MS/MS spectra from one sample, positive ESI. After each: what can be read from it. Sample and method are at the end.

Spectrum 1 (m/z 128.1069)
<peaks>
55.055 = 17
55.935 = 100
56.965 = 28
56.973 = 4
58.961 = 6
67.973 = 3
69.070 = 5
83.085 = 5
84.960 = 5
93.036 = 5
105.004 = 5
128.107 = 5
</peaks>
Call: Ion formula C7H14NO+; adduct and structure open. Some main peaks are unassigned, so the spectrum may be mixed. Elutes at 45 s.

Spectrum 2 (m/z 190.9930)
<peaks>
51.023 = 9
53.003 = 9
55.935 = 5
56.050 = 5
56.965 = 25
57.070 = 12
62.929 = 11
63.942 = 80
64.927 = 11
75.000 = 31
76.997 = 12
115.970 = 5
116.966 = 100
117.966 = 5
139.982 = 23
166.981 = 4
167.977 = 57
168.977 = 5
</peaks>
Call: Formula: undetermined. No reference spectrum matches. Elutes at 45 s.

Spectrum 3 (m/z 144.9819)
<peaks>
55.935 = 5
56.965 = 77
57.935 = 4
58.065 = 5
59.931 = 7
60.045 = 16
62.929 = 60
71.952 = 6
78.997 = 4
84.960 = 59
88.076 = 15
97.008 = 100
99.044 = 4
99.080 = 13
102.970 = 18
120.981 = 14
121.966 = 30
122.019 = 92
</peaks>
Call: Reads as inorganic or metal-containing ion. A better scan would help confirm this. Elutes at 45 s.

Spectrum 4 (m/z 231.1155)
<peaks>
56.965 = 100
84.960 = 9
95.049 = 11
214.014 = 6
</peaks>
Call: Reads as inorganic or metal-containing ion. A better scan would help confirm this. Elutes at 45 s.

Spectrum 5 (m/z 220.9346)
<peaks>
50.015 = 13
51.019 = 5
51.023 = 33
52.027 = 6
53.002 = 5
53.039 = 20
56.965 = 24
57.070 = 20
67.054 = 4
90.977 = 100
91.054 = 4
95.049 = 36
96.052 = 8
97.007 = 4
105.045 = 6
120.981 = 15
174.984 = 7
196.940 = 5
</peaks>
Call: Formula: undetermined. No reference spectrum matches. Elutes at 46 s.

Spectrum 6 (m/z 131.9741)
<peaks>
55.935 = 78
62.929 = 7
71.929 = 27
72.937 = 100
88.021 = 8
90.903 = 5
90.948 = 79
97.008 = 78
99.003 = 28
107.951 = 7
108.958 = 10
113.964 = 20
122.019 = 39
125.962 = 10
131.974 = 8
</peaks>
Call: Reads as inorganic or metal-containing ion. Elutes at 47 s.

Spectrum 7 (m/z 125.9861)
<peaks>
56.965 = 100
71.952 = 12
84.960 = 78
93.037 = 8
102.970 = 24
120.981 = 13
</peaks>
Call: Reads as inorganic or metal-containing ion. Elutes at 50 s.

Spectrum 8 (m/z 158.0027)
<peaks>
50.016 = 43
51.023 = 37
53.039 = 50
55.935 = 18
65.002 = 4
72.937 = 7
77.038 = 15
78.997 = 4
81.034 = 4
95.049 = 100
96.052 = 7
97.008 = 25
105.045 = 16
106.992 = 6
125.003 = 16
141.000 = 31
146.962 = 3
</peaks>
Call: Formula: undetermined. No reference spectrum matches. Elutes at 50 s.

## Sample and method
Species: Homo sapiens
MS platform: Q Exactive
Sample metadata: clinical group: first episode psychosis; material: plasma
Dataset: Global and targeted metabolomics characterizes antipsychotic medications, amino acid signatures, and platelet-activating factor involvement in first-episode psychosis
